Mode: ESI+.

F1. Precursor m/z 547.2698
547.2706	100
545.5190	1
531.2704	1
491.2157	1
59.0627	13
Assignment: Ion formula probably C25H45N2O7P2+. Another ion of the same compound would help confirm this. Retention time: 124 s.

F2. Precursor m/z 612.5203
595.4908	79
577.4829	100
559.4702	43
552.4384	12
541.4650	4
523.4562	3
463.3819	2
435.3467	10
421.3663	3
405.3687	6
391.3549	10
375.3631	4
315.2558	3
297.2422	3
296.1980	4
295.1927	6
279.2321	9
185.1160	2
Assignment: Ion C36H70NO6+, likely [M+NH4]+ of C36H66O6; structure open. (p = 0.85). Retention time: 133 s.
Peak formulas, by exact mass: 595.4908 C36H67O6+; 577.4829 C36H65O5+; 559.4702 C36H63O4+; 552.4384 C33H60O6+•; 391.3549 C26H47O2+; 279.2321 C18H31O2+

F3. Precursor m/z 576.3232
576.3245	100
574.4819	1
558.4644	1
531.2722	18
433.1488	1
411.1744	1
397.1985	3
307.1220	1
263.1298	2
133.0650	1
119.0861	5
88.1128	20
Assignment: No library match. No confident formula. By mass alone: 119.0861 C9H11+, 88.1128 C5H14N+. Retention time: 125 s.

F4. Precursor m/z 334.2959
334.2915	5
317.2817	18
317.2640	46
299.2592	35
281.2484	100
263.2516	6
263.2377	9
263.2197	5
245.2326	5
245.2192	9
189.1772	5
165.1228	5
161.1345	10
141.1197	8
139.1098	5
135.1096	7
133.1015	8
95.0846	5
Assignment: [M+NH4]+ of C18H36O4; probably 9,10-Dihydroxystearic acid, CCCCCCCCC(O)C(O)CCCCCCCC(=O)O or a near isomer. Class: Fatty Acyls. (p = 0.71). Retention time: 172 s.
Chance of each structure for C18H36O4 [M+NH4]+: 9,10-Dihydroxystearic acid, CCCCCCCCC(O)C(O)CCCCCCCC(=O)O 71%; 9,18-dihydroxyoctadecanoic acid, O=C(O)CCCCCCCC(O)CCCCCCCCCO 4%; 6,7-dihydroxyoctadecanoic acid, CCCCCCCCCCCC(O)C(O)CCCCC(=O)O 3%; 10,11-dihydroxy stearic acid, CCCCCCCC(O)C(O)CCCCCCCCC(=O)O 3%; none of these 19%
Peak formulas, by exact mass: 334.2915 C18H40NO4+ precursor; 299.2592 C18H35O3+; 281.2484 C18H33O2+; 263.2377 C18H31O+; 263.2197 C14H31O4+; 133.1015 C10H13+; 95.0846 C7H11+

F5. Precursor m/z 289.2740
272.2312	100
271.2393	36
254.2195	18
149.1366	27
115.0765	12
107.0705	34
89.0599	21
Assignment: Ion formula probably C17H37O3+. Another ion of the same compound would help confirm this. Retention time: 139 s.

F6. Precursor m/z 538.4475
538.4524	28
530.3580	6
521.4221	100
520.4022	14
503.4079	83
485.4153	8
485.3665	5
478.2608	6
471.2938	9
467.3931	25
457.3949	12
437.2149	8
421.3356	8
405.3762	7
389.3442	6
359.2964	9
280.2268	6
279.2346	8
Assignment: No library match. No confident formula. Mass differences fit NH3 to 521.4221, H2O + NH3 to 503.4079. Retention time: 137 s.

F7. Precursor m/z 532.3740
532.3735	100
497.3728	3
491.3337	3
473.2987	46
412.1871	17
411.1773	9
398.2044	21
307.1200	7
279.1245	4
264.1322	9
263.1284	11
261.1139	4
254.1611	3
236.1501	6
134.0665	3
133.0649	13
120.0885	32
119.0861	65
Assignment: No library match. No confident formula. Mass differences fit C3H9N to 473.2987. By mass alone: 119.0861 C9H11+. Retention time: 171 s.

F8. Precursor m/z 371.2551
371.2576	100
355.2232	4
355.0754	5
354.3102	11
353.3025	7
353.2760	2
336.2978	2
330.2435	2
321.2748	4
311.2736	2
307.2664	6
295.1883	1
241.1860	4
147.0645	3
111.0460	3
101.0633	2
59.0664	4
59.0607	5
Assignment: Ion formula probably C19H40KO4+. Another ion of the same compound would help confirm this. Retention time: 137 s.

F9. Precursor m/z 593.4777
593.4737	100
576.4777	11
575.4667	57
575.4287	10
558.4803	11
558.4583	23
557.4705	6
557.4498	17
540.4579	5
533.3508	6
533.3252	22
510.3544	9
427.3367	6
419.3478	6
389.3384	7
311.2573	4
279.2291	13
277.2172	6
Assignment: Composition C36H65O6+; not identified further. This scan alone may not settle the call. Retention time: 119 s.

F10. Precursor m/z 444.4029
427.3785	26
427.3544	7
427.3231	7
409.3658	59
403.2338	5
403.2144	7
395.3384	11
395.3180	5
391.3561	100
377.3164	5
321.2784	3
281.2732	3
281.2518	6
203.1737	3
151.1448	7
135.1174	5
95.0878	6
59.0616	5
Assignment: Tentatively Hexacosanedioate, O=C(O)CCCCCCCCCCCCCCCCCCCCCCCCC(=O)O or a related isomer (C26H50O4, [M+NH4]+). (p = 0.63). Retention time: 159 s.
Chance of each structure for C26H50O4 [M+NH4]+: Hexacosanedioate, O=C(O)CCCCCCCCCCCCCCCCCCCCCCCCC(=O)O 63%; none of these 37%
Peak formulas, by exact mass: 427.3785 C26H51O4+; 409.3658 C26H49O3+; 391.3561 C26H47O2+; 135.1174 C10H15+

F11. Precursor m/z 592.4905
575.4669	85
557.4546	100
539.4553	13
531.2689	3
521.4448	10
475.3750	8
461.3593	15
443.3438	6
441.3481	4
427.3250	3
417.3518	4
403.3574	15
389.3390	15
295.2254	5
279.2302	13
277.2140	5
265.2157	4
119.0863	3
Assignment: Ion C36H66NO5+, likely [M+NH4]+ of C36H62O5; structure open. (p = 0.89). Retention time: 154 s.
Peak formulas, by exact mass: 575.4669 C36H63O5+; 557.4546 C36H61O4+; 475.3750 C30H51O4+; 461.3593 C29H49O4+; 403.3574 C27H47O2+; 389.3390 C26H45O2+; 295.2254 C18H31O3+; 279.2302 C18H31O2+; 277.2140 C18H29O2+

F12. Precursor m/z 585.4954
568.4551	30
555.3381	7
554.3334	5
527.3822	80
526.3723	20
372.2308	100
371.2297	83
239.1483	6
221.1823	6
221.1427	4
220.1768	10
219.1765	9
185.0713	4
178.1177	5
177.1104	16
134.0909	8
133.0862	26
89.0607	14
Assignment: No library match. No confident formula. By mass alone: 133.0862 C6H13O3+, 89.0607 C4H9O2+. Commonly read as 133.0862 (polyethylene glycol unit), though other structures fit. Retention time: 145 s.

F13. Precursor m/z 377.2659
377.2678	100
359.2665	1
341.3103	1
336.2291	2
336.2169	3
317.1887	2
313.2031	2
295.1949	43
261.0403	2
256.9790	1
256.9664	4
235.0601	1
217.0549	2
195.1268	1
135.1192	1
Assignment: Composition C21H38NaO4+; not identified further. Another ion of the same compound would help confirm this. Retention time: 139 s.

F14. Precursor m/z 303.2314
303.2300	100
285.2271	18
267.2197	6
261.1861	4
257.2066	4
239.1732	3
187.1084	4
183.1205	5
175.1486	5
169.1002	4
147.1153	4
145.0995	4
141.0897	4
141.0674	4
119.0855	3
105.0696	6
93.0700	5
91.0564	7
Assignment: Composition C20H31O2+; not identified further. Retention time: 118 s.

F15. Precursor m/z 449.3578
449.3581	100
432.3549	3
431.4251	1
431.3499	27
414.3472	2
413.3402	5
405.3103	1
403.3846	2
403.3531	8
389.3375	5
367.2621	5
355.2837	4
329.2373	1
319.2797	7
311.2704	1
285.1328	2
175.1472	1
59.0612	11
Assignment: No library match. Candidate ion formulas, none certain: C23H49N2O6+, score 0.37. Mass differences fit CH2O2 to 403.3531, C2H4O2 to 389.3375. By mass alone: 59.0612 C2H7N2+. Retention time: 134 s.

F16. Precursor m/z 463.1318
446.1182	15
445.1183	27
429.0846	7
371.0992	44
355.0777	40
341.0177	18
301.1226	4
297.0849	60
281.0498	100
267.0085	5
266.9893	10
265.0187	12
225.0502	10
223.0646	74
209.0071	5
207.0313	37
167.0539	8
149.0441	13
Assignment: Likely siloxane background ion. (p = 0.95). Retention time: 121 s.

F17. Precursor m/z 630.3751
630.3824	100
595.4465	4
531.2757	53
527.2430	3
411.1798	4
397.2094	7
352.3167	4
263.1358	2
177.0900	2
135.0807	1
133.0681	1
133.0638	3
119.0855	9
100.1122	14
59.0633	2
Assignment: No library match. No confident formula. By mass alone: 119.0855 C9H11+, 100.1122 C6H14N+. Retention time: 171 s.

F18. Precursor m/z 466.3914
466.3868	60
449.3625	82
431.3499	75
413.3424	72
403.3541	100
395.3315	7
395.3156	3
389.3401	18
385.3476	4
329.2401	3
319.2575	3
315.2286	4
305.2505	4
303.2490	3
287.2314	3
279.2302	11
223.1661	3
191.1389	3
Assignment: Tentatively the lipid FA 28:4;O2 (C28H48O4, [M+NH4]+). (p = 0.59). Retention time: 119 s.
Peak formulas, by exact mass: 466.3868 C28H52NO4+ precursor; 449.3625 C28H49O4+; 431.3499 C28H47O3+; 413.3424 C28H45O2+; 403.3541 C27H47O2+; 395.3315 C28H43O+; 389.3401 C26H45O2+; 279.2302 C18H31O2+

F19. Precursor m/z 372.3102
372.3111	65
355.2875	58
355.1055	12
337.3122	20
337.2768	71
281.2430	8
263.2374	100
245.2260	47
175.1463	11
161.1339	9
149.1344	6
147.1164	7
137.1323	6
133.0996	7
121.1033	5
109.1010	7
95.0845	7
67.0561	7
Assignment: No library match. No confident formula. By mass alone: 147.1164 C11H15+, 137.1323 C10H17+, 109.1010 C8H13+. Retention time: 139 s.

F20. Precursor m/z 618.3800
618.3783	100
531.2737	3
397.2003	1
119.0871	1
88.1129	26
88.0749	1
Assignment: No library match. Candidate ion formulas, none certain: C38H52NO6+, score 0.31. By mass alone: 88.1129 C5H14N+. Retention time: 125 s.

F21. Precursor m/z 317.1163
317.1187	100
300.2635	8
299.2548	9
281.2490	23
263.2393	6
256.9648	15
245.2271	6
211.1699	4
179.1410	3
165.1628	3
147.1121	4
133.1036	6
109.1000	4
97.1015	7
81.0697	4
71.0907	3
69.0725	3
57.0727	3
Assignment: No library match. No confident formula. By mass alone: 147.1121 C6H15N2O2+, 97.1015 C7H13+, 81.0697 C6H9+. Retention time: 172 s.

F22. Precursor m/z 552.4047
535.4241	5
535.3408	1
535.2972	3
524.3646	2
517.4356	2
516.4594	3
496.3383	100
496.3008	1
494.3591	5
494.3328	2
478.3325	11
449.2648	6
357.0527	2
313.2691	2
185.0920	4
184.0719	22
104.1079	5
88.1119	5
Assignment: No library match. Candidate ion formulas, none certain: C35H54NO4+, score 0.40. By mass alone: 104.1079 C5H14NO+, 88.1119 C5H14N+. Retention time: 143 s.

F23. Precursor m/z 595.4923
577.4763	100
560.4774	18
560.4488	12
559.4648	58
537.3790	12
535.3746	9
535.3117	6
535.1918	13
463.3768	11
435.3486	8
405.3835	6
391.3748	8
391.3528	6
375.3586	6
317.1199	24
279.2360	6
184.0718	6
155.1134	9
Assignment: Composition C36H67O6+; not identified further. This scan alone may not settle the call. Retention time: 129 s.

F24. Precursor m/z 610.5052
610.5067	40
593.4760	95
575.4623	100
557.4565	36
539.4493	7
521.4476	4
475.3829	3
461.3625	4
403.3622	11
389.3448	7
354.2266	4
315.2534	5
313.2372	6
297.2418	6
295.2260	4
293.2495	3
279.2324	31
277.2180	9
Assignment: Ion C36H68NO6+, likely [M+NH4]+ of C36H64O6; structure open. (p = 0.98). Retention time: 135 s.
Peak formulas, by exact mass: 610.5067 C36H68NO6+ precursor; 593.4760 C36H65O6+; 557.4565 C36H61O4+; 315.2534 C18H35O4+; 313.2372 C18H33O4+; 297.2418 C18H33O3+; 295.2260 C18H31O3+; 279.2324 C18H31O2+

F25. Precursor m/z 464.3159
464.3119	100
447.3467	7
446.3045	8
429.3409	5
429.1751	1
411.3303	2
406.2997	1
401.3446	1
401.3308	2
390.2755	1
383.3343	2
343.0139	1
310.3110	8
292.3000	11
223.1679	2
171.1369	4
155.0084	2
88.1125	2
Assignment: Likely the lipid LPE O-18:2 (C23H46NO6P, [M+H]+). This scan alone may not settle the call. (p = 0.72). Retention time: 134 s.
Peak formulas, by exact mass: 464.3119 C23H47NO6P+ precursor; 446.3045 C23H45NO5P+; 390.2755 C20H41NO4P+; 310.3110 C20H40NO+; 292.3000 C20H38N+; 223.1679 C14H23O2+; 171.1369 C10H19O2+; 88.1125 C5H14N+

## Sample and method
Method: positive mode
Run type: pooled QC
Title: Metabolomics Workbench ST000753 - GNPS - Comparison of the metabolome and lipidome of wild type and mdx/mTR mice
